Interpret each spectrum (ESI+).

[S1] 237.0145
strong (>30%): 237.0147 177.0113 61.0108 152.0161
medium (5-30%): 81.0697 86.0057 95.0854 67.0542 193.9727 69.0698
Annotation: [M+H]+ of C10H8N2OS2; best candidate, uncertain: 2-(4,5-dihydro-1,3-thiazol-2-yl)-1,3-benzothiazol-6-ol, Oc1ccc2nc(C3=NCCS3)sc2c1. Class: Benzothiazoles. tR 193 s.
Annotated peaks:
  61.0108 C2H5S+
  86.0057 C3H4NS+
  152.0161 C7H6NOS+ loss of C3H3NS
  177.0113 C8H5N2OS+ loss of C2H4S
  237.0147 precursor
Possible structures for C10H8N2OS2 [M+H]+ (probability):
  2-(4,5-dihydro-1,3-thiazol-2-yl)-1,3-benzothiazol-6-ol, Oc1ccc2nc(C3=NCCS3)sc2c1, p=51%
  2-(4,5-dihydro-1,3-thiazol-2-yl)-1,2-benzothiazol-3-one, O=c1c2ccccc2sn1C1=NCCS1, p=4%
  2-(4,5-dihydro-1,3-thiazol-2-yl)-1,3-benzothiazol-4-ol, Oc1cccc2sc(C3=NCCS3)nc12, p=4%
  something else, p=41%

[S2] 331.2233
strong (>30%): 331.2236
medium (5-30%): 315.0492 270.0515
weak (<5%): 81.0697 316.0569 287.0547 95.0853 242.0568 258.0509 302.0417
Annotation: Best ion formula, uncertain: C19H32NaO3+. tR 190 s.

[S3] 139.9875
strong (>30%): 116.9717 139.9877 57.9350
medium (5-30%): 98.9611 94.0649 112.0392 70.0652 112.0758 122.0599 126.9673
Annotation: Reads as inorganic or metal-containing ion. A better scan would help confirm this. tR 189 s.

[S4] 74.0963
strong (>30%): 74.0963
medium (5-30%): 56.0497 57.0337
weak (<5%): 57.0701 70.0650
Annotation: Best ion formula, uncertain: C4H12N+. tR 199 s.

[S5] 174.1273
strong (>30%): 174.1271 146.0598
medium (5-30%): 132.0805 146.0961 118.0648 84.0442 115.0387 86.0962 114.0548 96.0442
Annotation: Composition C12H16N+; not identified further. tR 196 s.

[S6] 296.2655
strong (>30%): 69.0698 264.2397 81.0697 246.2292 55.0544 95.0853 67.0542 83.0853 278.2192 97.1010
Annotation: A weak lead: FA 18:1;O methyl ester, C19H36O3, [M+H-H2O]+. The selected precursor is its M+1 isotope peak. tR 191 s.

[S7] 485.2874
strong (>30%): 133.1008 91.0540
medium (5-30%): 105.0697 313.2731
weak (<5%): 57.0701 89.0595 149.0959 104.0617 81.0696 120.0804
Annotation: Likely CCCc1ccc(C2OC(C(O)CO)C3OC(c4ccc(CCC)cc4)OC(CCC)C3O2)cc1 (C29H40O6, [M+H]+). Class: Benzene and substituted derivatives. tR 191 s.
Annotated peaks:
  57.0701 C4H9+
  91.0540 C7H7+ benzyl/tropylium
  105.0697 C8H9+
  133.1008 C10H13+
Possible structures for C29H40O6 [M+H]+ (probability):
  CCCc1ccc(C2OC(C(O)CO)C3OC(c4ccc(CCC)cc4)OC(CCC)C3O2)cc1, p=86%
  something else, p=14%

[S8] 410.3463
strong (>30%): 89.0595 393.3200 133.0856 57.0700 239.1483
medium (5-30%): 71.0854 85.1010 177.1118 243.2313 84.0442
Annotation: Tentatively 2-[2-[2-[2-(2-undecoxyethoxy)ethoxy]ethoxy]ethoxy]ethanol, CCCCCCCCCCCOCCOCCOCCOCCOCCO or a related isomer (C21H44O6, [M+NH4]+). Class: Organooxygen compounds. tR 182 s.
Annotated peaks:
  57.0700 C4H9+
  71.0854 C5H11+
  85.1010 C6H13+
  239.1483 C10H23O6+
  393.3200 C21H45O6+ loss of NH3
Possible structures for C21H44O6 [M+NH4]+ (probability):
  2-[2-[2-[2-(2-undecoxyethoxy)ethoxy]ethoxy]ethoxy]ethanol, CCCCCCCCCCCOCCOCCOCCOCCOCCO, p=56%
  CC(C)CCCCCCCCOCCOCCOCCOCCOCCO, p=6%
  CCCCCCCC(C)CCOCCOCCOCCOCCOCCO, p=5%
  CCC(C)CCCCCCCOCCOCCOCCOCCOCCO, p=5%
  something else, p=28%

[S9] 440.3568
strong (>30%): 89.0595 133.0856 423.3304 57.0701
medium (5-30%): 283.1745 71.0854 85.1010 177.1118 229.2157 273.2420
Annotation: Tentatively CCCCCCCCCCOCCOCCOCCOCCOCCOCCO or a related isomer (C22H46O7, [M+NH4]+). Class: Organooxygen compounds. tR 178 s.
Annotated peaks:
  57.0701 C4H9+
  71.0854 C5H11+
  85.1010 C6H13+
  89.0595 C4H9O2+
  133.0856 C6H13O3+
  177.1118 C8H17O4+
  229.2157 C14H29O2+
  283.1745 C12H27O7+
  423.3304 C22H47O7+ loss of NH3
Possible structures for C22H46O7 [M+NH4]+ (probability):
  CCCCCCCCCCOCCOCCOCCOCCOCCOCCO, p=64%
  CC(C)CCCCCCCOCCOCCOCCOCCOCCOCCO, p=6%
  something else, p=30%

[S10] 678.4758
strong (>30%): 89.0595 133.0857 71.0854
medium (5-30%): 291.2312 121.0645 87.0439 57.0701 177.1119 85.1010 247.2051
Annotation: Tentatively CCCCCCCCCc1ccc(OCCOCCOCCOCCOCCOCCOCCOCCOCCOCCO)cc1 or a related isomer (C35H64O11, [M+NH4]+). tR 183 s.
Annotated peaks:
  57.0701 C4H9+
  71.0854 C5H11+
  85.1010 C6H13+
  87.0439 C4H7O2+
  89.0595 C4H9O2+
  121.0645 C8H9O+
  133.0857 C6H13O3+
  177.1119 C8H17O4+
  247.2051 C17H27O+
  291.2312 C19H31O2+
Possible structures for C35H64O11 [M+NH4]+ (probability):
  CCCCCCCCCc1ccc(OCCOCCOCCOCCOCCOCCOCCOCCOCCOCCO)cc1, p=17%
  CCCCCCC(C)(C)c1ccc(OCCOCCOCCOCCOCCOCCOCCOCCOCCOCCO)cc1, p=14%
  CC(C)CC(C)CC(C)c1ccc(OCCOCCOCCOCCOCCOCCOCCOCCOCCOCCO)cc1, p=6%
  something else, p=63%

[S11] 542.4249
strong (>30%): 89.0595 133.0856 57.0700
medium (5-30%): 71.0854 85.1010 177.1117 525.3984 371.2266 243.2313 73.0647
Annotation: Tentatively CCCCCCCCCCCOCCOCCOCCOCCOCCOCCOCCOCCO or a related isomer (C27H56O9, [M+NH4]+). Class: Organooxygen compounds. tR 181 s.
Annotated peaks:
  57.0700 C4H9+
  71.0854 C5H11+
  73.0647 C4H9O+
  85.1010 C6H13+
  89.0595 C4H9O2+
  133.0856 C6H13O3+
  177.1117 C8H17O4+
  243.2313 C15H31O2+
  371.2266 C16H35O9+
  525.3984 C27H57O9+ loss of NH3
Possible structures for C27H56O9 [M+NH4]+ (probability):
  CCCCCCCCCCCOCCOCCOCCOCCOCCOCCOCCOCCO, p=60%
  something else, p=40%

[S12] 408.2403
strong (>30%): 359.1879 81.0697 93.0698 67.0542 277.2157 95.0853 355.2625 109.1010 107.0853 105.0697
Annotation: By mass alone: 109.1010 C8H13+, 107.0853 C8H11+, 105.0697 C8H9+, 95.0853 C7H11+, 93.0698 C7H9+, 81.0697 C6H9+, 67.0542 C5H7+. Tentative formulas, best first: C19H38NO6S+, score 0.36; C22H35ClN3O2+, score 0.09. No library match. tR 192 s.

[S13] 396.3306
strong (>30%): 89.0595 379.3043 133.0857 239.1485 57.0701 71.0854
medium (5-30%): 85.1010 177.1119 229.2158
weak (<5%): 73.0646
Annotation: Tentatively 2-[2-[2-[2-(2-decoxyethoxy)ethoxy]ethoxy]ethoxy]ethanol, CCCCCCCCCCOCCOCCOCCOCCOCCO or a related isomer (C20H42O6, [M+NH4]+). Class: Organooxygen compounds. tR 179 s.
Annotated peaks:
  57.0701 C4H9+
  71.0854 C5H11+
  73.0646 C4H9O+
  85.1010 C6H13+
  89.0595 C4H9O2+
  133.0857 C6H13O3+
  177.1119 C8H17O4+
  239.1485 C10H23O6+
  379.3043 C20H43O6+ loss of NH3
Possible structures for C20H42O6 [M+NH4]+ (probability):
  2-[2-[2-[2-(2-decoxyethoxy)ethoxy]ethoxy]ethoxy]ethanol, CCCCCCCCCCOCCOCCOCCOCCOCCO, p=52%
  CCCCC(C)CCCCOCCOCCOCCOCCOCCO, p=6%
  CCCCCCC(C)CCOCCOCCOCCOCCOCCO, p=5%
  CC(C)CCCCCCCOCCOCCOCCOCCOCCO, p=4%
  CCCCCC(C)CCCOCCOCCOCCOCCOCCO, p=4%
  something else, p=29%

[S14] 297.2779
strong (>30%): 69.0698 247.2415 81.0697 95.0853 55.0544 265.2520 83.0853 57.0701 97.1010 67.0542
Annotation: A weak lead: FA 18:1 methyl ester, C19H36O2, [M+H]+. tR 195 s.
Annotated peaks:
  55.0544 C4H7+
  57.0701 C4H9+
  67.0542 C5H7+
  69.0698 C5H9+
  81.0697 C6H9+
  83.0853 C6H11+
  95.0853 C7H11+
  97.1010 C7H13+
  247.2415 C18H31+ loss of CH6O2
  265.2520 C18H33O+ loss of CH4O

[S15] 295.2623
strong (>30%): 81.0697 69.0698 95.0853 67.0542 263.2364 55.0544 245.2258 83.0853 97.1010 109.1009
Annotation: A weak lead: FA 18:1;O methyl ester, C19H36O3, [M+H-H2O]+. tR 191 s.
Annotated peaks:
  55.0544 C4H7+
  67.0542 C5H7+
  69.0698 C5H9+
  81.0697 C6H9+
  83.0853 C6H11+
  95.0853 C7H11+
  97.1010 C7H13+
  109.1009 C8H13+
  245.2258 C18H29+ loss of CH6O2
  263.2364 C18H31O+ loss of CH4O

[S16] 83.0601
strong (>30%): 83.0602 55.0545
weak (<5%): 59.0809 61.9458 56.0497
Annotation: Ion C4H7N2+, likely [M+H]+ of C4H6N2; structure open. tR 180 s.

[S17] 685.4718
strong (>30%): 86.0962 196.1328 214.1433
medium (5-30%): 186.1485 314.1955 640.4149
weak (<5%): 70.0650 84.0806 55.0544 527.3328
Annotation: Tentatively Enniatin I, CCC(C)C1OC(=O)C(C(C)C)N(C)C(=O)C(C(C)C)OC(=O)C(C(C)C)N(C)C(=O)C(C(C)CC)OC(=O)C(C(C)C)N(C)C1=O or a related isomer (C35H61N3O9, [M+NH4]+). Class: Peptidomimetics. tR 188 s.
Annotated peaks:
  86.0962 C5H12N+
  186.1485 C10H20NO2+
  196.1328 C11H18NO2+
  214.1433 C11H20NO3+
  314.1955 C16H28NO5+
  640.4149 C33H58N3O9+ loss of C2H7N

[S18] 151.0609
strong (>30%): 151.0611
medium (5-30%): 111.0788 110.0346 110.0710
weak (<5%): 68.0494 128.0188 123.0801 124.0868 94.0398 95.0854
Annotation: Composition C6H7N4O+; not identified further. tR 212 s.

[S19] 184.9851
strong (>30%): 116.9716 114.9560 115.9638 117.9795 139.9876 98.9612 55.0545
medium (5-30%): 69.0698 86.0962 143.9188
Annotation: Reads as inorganic or metal-containing ion. A better scan would help confirm this. tR 190 s.

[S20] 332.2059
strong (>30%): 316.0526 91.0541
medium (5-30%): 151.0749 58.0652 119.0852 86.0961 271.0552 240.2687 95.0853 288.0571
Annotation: Best ion formula, uncertain: C16H30NO6+. A better scan would help confirm this. tR 197 s.
Annotated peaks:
  58.0652 C3H8N+
  86.0961 C5H12N+
  91.0541 C7H7+
  95.0853 C7H11+
  119.0852 C9H11+
  151.0749 C9H11O2+

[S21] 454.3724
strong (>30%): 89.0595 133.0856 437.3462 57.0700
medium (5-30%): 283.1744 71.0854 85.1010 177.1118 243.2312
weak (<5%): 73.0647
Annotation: Tentatively CCCCCCCCCCCOCCOCCOCCOCCOCCOCCO or a related isomer (C23H48O7, [M+NH4]+). Class: Organooxygen compounds. tR 182 s.
Annotated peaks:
  57.0700 C4H9+
  71.0854 C5H11+
  73.0647 C4H9O+
  85.1010 C6H13+
  89.0595 C4H9O2+
  133.0856 C6H13O3+
  177.1118 C8H17O4+
  243.2312 C15H31O2+
  283.1744 C12H27O7+
  437.3462 C23H49O7+ loss of NH3
Possible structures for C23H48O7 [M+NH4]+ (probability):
  CCCCCCCCCCCOCCOCCOCCOCCOCCOCCO, p=67%
  something else, p=33%

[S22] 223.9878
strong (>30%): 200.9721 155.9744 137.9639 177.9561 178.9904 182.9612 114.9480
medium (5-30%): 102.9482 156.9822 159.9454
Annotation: Reads as inorganic or metal-containing ion. tR 202 s.

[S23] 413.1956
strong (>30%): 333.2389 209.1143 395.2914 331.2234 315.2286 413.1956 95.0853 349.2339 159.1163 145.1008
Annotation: Ion C19H34NaO6S+, likely [M+Na]+ of C19H34O6S; structure open. tR 194 s.
Annotated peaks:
  95.0853 C7H11+
  145.1008 C11H13+
  159.1163 C12H15+
  209.1143 C10H18NaO3+
  315.2286 C19H32NaO2+ loss of H2O4S
  331.2234 C19H32NaO3+ loss of H2O3S
  333.2389 C19H34NaO3+ loss of SO3
  349.2339 C19H34NaO4+ loss of O2S
  413.1956 precursor

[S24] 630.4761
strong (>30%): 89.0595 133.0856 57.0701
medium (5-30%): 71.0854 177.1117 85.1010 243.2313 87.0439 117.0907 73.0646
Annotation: Tentatively CCCCCCCCCCCOCCOCCOCCOCCOCCOCCOCCOCCOCCOCCO or a related isomer (C31H64O11, [M+NH4]+). Class: Organooxygen compounds. tR 180 s.
Annotated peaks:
  57.0701 C4H9+
  71.0854 C5H11+
  73.0646 C4H9O+
  85.1010 C6H13+
  87.0439 C4H7O2+
  89.0595 C4H9O2+
  117.0907 C6H13O2+
  133.0856 C6H13O3+
  177.1117 C8H17O4+
  243.2313 C15H31O2+
Possible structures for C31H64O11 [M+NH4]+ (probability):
  CCCCCCCCCCCOCCOCCOCCOCCOCCOCCOCCOCCOCCOCCO, p=60%
  something else, p=40%

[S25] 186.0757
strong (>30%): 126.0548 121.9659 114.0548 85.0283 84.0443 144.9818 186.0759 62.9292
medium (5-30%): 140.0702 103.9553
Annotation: Best ion formula, uncertain: C8H12NO4+. tR 196 s.
Annotated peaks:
  84.0443 C4H6NO+
  85.0283 C4H5O2+
  114.0548 C5H8NO2+ loss of C3H4O2
  126.0548 C6H8NO2+ loss of C2H4O2
  140.0702 C7H10NO2+ loss of CH2O2
  186.0759 precursor

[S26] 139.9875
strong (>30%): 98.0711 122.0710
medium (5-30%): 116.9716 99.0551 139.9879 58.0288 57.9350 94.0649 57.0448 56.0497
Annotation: Formula: undetermined. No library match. tR 213 s.

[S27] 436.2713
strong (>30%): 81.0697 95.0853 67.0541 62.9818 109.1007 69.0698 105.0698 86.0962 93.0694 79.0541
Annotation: By mass alone: 109.1007 C8H13+, 105.0698 C8H9+, 95.0853 C7H11+, 93.0694 C7H9+, 86.0962 C5H12N+, 81.0697 C6H9+, 79.0541 C6H7+, 69.0698 C5H9+, 67.0541 C5H7+. Tentative formulas, best first: C21H42NO6S+, score 0.36. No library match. tR 194 s.

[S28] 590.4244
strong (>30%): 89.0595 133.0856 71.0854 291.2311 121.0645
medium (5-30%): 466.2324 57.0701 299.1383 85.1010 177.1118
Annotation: Tentatively CCCCCCCCCc1ccc(OCCOCCOCCOCCOCCOCCOCCOCCO)cc1 or a related isomer (C31H56O9, [M+NH4]+). Class: Phenol ethers. tR 183 s.
Annotated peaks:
  57.0701 C4H9+
  71.0854 C5H11+
  85.1010 C6H13+
  121.0645 C8H9O+
  291.2311 C19H31O2+
Possible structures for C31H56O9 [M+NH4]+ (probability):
  CCCCCCCCCc1ccc(OCCOCCOCCOCCOCCOCCOCCOCCO)cc1, p=30%
  CCCCCCC(C)(C)c1ccc(OCCOCCOCCOCCOCCOCCOCCOCCO)cc1, p=20%
  something else, p=50%

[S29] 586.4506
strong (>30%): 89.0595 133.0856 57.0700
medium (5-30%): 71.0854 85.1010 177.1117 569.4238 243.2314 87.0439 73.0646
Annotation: Tentatively CCCCCCCCCCCOCCOCCOCCOCCOCCOCCOCCOCCOCCO or a related isomer (C29H60O10, [M+NH4]+). Class: Organooxygen compounds. tR 181 s.
Annotated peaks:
  57.0700 C4H9+
  71.0854 C5H11+
  73.0646 C4H9O+
  85.1010 C6H13+
  87.0439 C4H7O2+
  89.0595 C4H9O2+
  133.0856 C6H13O3+
  177.1117 C8H17O4+
  243.2314 C15H31O2+
  569.4238 C29H61O10+ loss of NH3
Possible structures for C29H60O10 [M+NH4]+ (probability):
  CCCCCCCCCCCOCCOCCOCCOCCOCCOCCOCCOCCOCCO, p=62%
  something else, p=38%

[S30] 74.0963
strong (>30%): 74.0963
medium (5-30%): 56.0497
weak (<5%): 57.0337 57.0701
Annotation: Best ion formula, uncertain: C4H12N+. tR 210 s.

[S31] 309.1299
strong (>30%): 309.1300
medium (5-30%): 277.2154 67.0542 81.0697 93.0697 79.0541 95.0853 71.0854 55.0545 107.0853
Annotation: Ion C14H22NaO6+, likely [M+Na]+ of C14H22O6; structure open. This ion alone may not settle the call. tR 197 s.
Annotated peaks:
  55.0545 C4H7+
  67.0542 C5H7+
  71.0854 C5H11+
  79.0541 C6H7+
  81.0697 C6H9+
  93.0697 C7H9+
  95.0853 C7H11+
  107.0853 C8H11+
  309.1300 precursor

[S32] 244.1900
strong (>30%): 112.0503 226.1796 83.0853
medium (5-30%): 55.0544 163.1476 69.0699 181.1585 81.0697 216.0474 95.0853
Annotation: Ion C13H26NO3+, likely [M+H]+ of C13H25NO3; structure open. Class: Fatty Acyls. tR 199 s.
Annotated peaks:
  55.0544 C4H7+
  69.0699 C5H9+
  81.0697 C6H9+
  83.0853 C6H11+
  95.0853 C7H11+
  163.1476 C12H19+ loss of CH7NO3
  181.1585 C12H21O+ loss of CH5NO2
  226.1796 C13H24NO2+ loss of H2O
Possible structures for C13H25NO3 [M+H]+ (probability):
  13-amino-13-oxotridecanoic acid, NC(=O)CCCCCCCCCCCC(=O)O (in silico), p=10%
  something else, p=90%

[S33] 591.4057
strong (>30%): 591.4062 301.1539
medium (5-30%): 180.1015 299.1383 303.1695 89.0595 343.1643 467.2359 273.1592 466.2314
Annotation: Composition C29H60NaO10+; not identified further. This ion alone may not settle the call. tR 182 s.

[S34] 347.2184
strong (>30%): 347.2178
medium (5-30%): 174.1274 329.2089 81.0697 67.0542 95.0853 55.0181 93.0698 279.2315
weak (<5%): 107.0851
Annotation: Composition C19H32NaO4+; not identified further. This ion alone may not settle the call. tR 189 s.
Annotated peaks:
  55.0181 C3H3O+
  67.0542 C5H7+
  81.0697 C6H9+
  93.0698 C7H9+
  95.0853 C7H11+
  107.0851 C8H11+
  279.2315 C18H31O2+ loss of CHNaO2
  329.2089 C19H30NaO3+ loss of H2O
  347.2178 precursor

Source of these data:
Organism: Mus musculus
MS platform: Q Exactive
Sample metadata: material: stomach tissue; method: C8 reverse phase, positive ESI, Q Exactive Plus, ddMS2
Data set: Mice GIMap Stomach Positive
Accession: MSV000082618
